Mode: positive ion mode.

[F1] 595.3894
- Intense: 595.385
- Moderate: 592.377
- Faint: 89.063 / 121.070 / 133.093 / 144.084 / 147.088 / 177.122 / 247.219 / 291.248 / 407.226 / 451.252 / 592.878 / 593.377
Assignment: Ion formula probably C31H56NaO9+. A better scan would help confirm this. RT 7.0 min.

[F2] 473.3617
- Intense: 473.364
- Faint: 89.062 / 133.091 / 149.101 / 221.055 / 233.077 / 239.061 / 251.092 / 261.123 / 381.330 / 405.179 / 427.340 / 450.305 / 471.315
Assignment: Ion formula probably C30H49O4+. A better scan would help confirm this. RT 7.1 min.

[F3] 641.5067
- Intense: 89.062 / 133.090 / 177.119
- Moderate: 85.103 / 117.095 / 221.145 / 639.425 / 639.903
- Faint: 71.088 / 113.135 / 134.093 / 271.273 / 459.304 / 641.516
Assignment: Fragments with one fitting formula: 85.103 C6H13+, 71.088 C5H11+. No formula scored well. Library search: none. RT 7.3 min.

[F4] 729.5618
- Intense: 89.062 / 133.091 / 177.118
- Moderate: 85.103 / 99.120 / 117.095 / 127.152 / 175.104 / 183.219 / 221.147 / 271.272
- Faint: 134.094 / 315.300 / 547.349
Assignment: Fragments with one fitting formula: 85.103 C6H13+. No formula scored well. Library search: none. RT 7.4 min.

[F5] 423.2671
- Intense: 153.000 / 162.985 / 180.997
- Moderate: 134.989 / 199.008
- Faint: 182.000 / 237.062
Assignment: Ranked ion formulas (unconfirmed): C23H39N2O3S+ (score 0.13, explains 86%). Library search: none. RT 7.4 min.

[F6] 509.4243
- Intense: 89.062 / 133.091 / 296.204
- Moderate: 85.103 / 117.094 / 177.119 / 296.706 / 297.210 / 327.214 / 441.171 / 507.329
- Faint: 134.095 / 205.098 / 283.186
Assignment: Fragments with one fitting formula: 85.103 C6H13+. No formula scored well. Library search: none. RT 7.4 min.

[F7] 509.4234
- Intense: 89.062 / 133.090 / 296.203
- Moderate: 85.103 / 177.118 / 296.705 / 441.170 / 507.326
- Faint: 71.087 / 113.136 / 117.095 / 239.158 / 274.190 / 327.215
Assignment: Fragments with one fitting formula: 89.062 C4H9O2+, 71.087 C5H11+. Commonly read as 89.062 (polyethylene glycol unit), though other structures fit. No formula scored well. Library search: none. RT 7.5 min.

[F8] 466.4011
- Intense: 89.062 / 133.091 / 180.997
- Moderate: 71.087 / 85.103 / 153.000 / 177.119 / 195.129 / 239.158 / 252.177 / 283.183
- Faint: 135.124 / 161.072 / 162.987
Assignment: Fragments with one fitting formula: 85.103 C6H13+, 71.087 C5H11+. No formula scored well. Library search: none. RT 7.5 min.

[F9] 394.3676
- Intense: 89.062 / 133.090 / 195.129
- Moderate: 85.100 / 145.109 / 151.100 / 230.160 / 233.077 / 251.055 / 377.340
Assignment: Precursor loses NH3 to 377.340. Fragments with one fitting formula: 85.100 C6H13+. No formula scored well. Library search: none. RT 7.5 min.

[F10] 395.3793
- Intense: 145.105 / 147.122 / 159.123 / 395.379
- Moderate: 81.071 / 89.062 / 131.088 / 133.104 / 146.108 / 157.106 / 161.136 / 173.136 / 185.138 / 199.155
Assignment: Fragments with one fitting formula: 89.062 C4H9O2+, 81.071 C6H9+. Commonly read as 89.062 (polyethylene glycol unit), though other structures fit. No formula scored well. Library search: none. RT 7.8 min.

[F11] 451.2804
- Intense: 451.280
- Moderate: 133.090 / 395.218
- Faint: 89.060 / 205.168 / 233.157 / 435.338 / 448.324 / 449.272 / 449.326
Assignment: Ion formula probably C27H40NaO4+. This ion alone may not settle the call. RT 7.8 min.

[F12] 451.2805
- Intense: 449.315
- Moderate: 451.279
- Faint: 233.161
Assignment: Ion formula probably C27H40NaO4+. This ion alone may not settle the call. Some main peaks are unassigned, so the spectrum may be mixed. RT 7.9 min.

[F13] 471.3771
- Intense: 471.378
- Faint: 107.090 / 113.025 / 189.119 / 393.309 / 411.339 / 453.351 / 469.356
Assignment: Ion formula probably C29H52NaO3+. This ion alone may not settle the call. RT 7.9 min.

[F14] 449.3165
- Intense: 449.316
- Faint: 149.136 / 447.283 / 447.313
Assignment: Ion formula probably C29H46KO+. This ion alone may not settle the call. RT 8.0 min.

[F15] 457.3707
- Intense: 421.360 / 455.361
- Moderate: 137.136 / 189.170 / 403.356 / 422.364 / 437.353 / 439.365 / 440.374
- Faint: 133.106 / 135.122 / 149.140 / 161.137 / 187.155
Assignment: Fragments with one fitting formula: 149.140 C5H17N4O+. No formula scored well. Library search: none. RT 8.0 min.

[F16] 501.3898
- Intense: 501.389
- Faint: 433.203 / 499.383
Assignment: Ion formula probably C30H54NaO4+. This ion alone may not settle the call. RT 8.2 min.

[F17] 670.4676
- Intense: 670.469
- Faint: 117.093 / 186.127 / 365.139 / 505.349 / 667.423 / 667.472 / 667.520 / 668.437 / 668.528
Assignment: Ion formula probably C38H65NNaO7+. This ion alone may not settle the call. RT 8.7 min.

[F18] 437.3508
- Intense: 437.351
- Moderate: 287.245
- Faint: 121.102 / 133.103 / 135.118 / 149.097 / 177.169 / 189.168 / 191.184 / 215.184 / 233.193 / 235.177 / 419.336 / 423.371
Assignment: Fragments with one fitting formula: 135.118 C10H15+, 121.102 C9H13+. No formula scored well. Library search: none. RT 8.9 min.

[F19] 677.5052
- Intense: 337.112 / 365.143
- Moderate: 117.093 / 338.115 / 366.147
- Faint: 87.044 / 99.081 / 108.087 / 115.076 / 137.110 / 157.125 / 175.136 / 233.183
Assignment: Ion formula probably C37H70N2NaO7+. A better scan would help confirm this. RT 8.9 min.

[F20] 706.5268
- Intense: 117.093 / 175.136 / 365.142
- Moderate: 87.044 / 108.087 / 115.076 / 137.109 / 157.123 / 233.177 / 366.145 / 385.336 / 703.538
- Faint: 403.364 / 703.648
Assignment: Ion formula probably C41H73NO6P+. This ion alone may not settle the call. RT 9.1 min.

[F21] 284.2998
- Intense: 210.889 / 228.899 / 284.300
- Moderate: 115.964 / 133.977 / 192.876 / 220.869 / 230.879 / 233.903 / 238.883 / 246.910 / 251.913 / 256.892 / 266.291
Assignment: Reads as inorganic or metal-containing ion. RT 9.2 min.

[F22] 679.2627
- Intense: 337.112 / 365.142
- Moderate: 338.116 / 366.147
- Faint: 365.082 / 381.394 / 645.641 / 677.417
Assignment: Ranked ion formulas (unconfirmed): C33H43O15+ (score 0.23, explains 78%). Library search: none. RT 9.3 min.

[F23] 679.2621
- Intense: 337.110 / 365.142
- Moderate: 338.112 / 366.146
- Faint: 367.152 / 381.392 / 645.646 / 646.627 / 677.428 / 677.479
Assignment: Ranked ion formulas (unconfirmed): C33H43O15+ (score 0.26, explains 74%). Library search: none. RT 9.3 min.

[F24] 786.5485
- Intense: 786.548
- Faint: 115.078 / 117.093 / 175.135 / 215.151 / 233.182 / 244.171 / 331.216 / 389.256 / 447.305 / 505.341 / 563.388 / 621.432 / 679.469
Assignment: Tentatively the lipid PC O-36:6 (C44H78NO7P, [M+Na]+). This ion alone may not settle the call. RT 9.5 min.
Peak assignments: 117.093 C6H13O2+; 244.171 C16H22NO+; 786.548 C44H78NNaO7P+ precursor

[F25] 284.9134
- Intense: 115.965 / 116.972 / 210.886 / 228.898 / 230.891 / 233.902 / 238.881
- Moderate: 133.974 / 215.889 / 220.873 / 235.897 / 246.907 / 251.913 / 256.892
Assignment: Reads as inorganic or metal-containing ion. RT 10.5 min.

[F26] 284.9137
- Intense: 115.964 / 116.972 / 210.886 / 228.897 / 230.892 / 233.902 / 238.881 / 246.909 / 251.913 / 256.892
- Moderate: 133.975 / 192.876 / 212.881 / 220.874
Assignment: Reads as inorganic or metal-containing ion. RT 10.5 min.

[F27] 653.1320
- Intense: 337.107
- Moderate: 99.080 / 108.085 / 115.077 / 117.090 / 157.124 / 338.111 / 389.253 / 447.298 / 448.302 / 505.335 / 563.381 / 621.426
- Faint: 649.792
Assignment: Fragments with one fitting formula: 157.124 C9H17O2+, 115.077 C6H11O2+. No formula scored well. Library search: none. RT 11.0 min.

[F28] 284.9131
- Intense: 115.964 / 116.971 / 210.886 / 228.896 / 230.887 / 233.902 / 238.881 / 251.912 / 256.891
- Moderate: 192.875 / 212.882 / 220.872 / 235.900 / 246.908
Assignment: Reads as inorganic or metal-containing ion. RT 11.1 min.

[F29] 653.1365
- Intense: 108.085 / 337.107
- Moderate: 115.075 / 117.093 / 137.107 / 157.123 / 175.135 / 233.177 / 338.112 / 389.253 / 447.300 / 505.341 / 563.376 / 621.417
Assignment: Fragments with one fitting formula: 117.093 C6H13O2+. No formula scored well. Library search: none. RT 11.2 min.

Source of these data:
Organism or sample type: Homo sapiens
Acquired on: maXis
Preparation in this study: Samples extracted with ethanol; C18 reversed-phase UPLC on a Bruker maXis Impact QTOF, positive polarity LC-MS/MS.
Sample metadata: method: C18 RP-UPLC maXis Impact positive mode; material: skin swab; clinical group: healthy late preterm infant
